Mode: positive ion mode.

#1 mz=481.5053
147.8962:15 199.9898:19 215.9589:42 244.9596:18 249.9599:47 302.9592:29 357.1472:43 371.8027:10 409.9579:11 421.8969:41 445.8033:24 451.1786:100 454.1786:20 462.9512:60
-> Reads as inorganic or metal-containing ion. Observed at 358 s.

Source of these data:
Organism or sample type: Fungi
Instrument: amaZon X
Preparation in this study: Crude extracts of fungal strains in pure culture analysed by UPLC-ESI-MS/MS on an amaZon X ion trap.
Setting: root endosphere isolate
Method: UPLC-ESI-MS/MS, amaZon X
Material: crude extract of pure fungal culture
Dataset: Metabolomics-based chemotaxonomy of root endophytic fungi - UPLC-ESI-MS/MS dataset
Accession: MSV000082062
